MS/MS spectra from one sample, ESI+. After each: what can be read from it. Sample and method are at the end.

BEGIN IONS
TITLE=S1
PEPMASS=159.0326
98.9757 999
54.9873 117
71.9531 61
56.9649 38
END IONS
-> Reads as inorganic or metal-containing ion. Retention 10.0 min.

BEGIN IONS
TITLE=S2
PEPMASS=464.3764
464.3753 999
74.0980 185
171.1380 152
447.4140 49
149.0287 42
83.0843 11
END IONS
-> Low-mass fragments fit 83.0843 C6H11+, 74.0980 C4H12N+. Tentative formulas, best first: C25H54NO4S+ 0.12. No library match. Retention 4.9 min.

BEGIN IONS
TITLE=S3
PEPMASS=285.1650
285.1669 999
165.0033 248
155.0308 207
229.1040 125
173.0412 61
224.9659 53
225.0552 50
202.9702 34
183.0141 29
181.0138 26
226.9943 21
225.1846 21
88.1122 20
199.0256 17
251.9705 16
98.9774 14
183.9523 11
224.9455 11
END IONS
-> Neutral losses: C4H8 to 229.1040. Low-mass fragments fit 88.1122 C5H14N+. No confident formula. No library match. Retention 12.2 min.

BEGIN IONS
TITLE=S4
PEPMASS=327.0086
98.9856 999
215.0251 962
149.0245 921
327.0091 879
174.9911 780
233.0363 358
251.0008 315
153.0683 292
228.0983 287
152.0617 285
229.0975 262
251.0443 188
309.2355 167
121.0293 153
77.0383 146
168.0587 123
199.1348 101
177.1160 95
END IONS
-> C9H19Cl3O4P+; most likely C9H18Cl3O4P as [M+H]+. No structure assigned. Retention 8.1 min.

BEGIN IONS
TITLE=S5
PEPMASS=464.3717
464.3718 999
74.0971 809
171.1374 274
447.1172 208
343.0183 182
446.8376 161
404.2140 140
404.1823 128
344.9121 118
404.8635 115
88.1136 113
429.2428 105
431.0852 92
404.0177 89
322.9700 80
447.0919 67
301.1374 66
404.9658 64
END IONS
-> Ion formula probably C28H50NO4+. A better scan would help confirm this. Retention 12.4 min.

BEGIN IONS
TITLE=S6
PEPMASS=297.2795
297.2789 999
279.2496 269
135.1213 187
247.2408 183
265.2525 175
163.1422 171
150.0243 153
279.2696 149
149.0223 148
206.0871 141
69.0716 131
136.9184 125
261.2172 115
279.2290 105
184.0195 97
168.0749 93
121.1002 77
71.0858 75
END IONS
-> Ion formula probably C19H37O2+. Retention 3.1 min.

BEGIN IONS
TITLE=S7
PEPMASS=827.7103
827.7086 999 C51H96NaO6+ precursor
809.6910 47
571.4686 43 C35H64NaO4+
545.4573 35
549.4849 34
811.6804 31 C50H92NaO6+ (loss of CH4)
551.5015 26
543.4912 23
261.2178 13 C16H30NaO+
573.4899 12
259.2035 9
573.4656 9
523.4772 9 C33H63O4+
184.0718 8
313.2732 7 C19H37O3+
792.5652 7
774.5510 6
767.6183 6
END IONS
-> Ion formula probably C51H96NaO6+. Retention 10.0 min.

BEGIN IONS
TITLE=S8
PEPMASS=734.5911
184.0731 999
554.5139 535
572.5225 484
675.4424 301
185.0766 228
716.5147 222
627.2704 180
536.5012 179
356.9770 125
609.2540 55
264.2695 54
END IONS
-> Tentative formulas, best first: C42H81NNaO7+ 0.11. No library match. Retention 5.7 min.

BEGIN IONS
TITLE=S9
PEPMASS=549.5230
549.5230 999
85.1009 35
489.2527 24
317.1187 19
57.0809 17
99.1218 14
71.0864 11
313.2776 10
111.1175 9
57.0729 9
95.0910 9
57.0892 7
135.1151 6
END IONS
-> Low-mass fragments fit 111.1175 C8H15+, 85.1009 C6H13+, 71.0864 C5H11+. No confident formula. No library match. Retention 10.8 min.

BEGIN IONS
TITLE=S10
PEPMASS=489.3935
489.3922 999 C31H53O4+ precursor
429.3724 642 C29H49O2+ (loss of C2H4O2)
177.0907 184 C11H13O2+
149.0956 64 C10H13O+
165.0889 62
345.2787 54 C23H37O2+ (loss of C8H16O2)
191.1418 52 C13H19O+
131.0837 51
359.2982 43
303.2292 42 C20H31O2+ (loss of C11H22O2)
137.0966 41 C9H13O+
275.2003 39 C18H27O2+
401.3720 37
233.1541 32 C15H21O2+
383.3667 30 C28H47+ (loss of C3H6O4)
163.0765 30 C10H11O2+
275.2341 28
411.3617 25
END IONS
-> Ion formula probably C31H53O4+. Retention 5.7 min.

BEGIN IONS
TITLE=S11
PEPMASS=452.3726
452.3724 999 C25H51NNaO4+ precursor
351.2575 162
239.1478 112
174.1483 75 C9H20NO2+
369.2678 62
435.3714 50
133.0853 33
89.0598 17
417.3336 14
156.1369 12 C9H18NO+
392.8889 12
411.2830 10
196.1323 10
417.3682 9
435.2886 9
434.4028 9
177.1095 8
420.3511 8
END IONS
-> C25H51NNaO4+; most likely C25H51NO4 as [M+Na]+. No structure assigned. Likely class: Fatty Acyls. Another ion of the same compound would help confirm this. Retention 4.3 min.

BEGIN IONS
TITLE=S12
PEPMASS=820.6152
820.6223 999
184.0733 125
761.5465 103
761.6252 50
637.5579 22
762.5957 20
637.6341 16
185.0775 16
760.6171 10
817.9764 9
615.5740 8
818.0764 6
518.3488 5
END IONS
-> Tentatively the lipid PC O-40:7 (C48H84NO7P, [M+H]+). What was isolated is the M+2 isotope of that ion. Retention 7.8 min.

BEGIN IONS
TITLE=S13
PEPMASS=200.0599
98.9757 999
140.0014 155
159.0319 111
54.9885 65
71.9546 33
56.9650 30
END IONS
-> Likely calcium adduct ion: CaC7H14NO3+. Retention 5.1 min.

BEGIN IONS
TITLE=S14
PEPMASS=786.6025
786.6028 999 C44H85NO8P+ precursor
184.0732 196 C5H15NO4P+
END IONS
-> The ion is C44H85NO8P+. Likely class: Glycerophospholipids. A better scan would help confirm this. Retention 9.6 min.

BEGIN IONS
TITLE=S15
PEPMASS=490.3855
490.3889 999 C30H52NO4+ precursor
100.1111 909 C6H14N+
72.0530 130
83.0850 93 C6H11+
71.0865 43 C5H11+
END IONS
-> Ion formula probably C30H52NO4+. A better scan would help confirm this. Retention 6.2 min.

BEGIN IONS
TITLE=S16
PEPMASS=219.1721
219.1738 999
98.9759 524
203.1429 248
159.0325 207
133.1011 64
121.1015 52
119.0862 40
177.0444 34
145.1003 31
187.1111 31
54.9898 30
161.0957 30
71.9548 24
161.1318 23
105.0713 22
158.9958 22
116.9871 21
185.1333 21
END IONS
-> No confident formula. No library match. Retention 7.4 min.

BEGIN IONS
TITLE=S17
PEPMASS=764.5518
764.5593 999 C44H79NO7P+ precursor
579.5360 406 C37H71O4+ (loss of C7H8NO3P)
184.0734 220 C5H15NO4P+
623.5045 46
END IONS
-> Ion formula probably C44H79NO7P+. A better scan would help confirm this. Retention 6.2 min.

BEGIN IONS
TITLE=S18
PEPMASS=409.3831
409.3832 999 C30H49+ precursor
205.1962 102 C15H25+
149.1306 97
191.1782 92 C14H23+
149.0254 85
285.2660 75
135.1161 70 C10H15+
121.1006 62 C9H13+
203.1809 58 C15H23+
299.2732 57 C22H35+ (loss of C8H14)
217.1961 49 C16H25+ (loss of C14H24)
163.1490 47 C12H19+
231.2091 45 C17H27+ (loss of C13H22)
189.1669 40
177.1627 39 C13H21+
147.1163 36 C11H15+
133.1052 34
161.1306 28
END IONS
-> Ion formula probably C30H49+. The call may need more than this one scan. Retention 11.3 min.

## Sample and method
Organism or sample type: Ovis aries
Treatment: gestational BPA
Material: plasma
Dose: high
Title: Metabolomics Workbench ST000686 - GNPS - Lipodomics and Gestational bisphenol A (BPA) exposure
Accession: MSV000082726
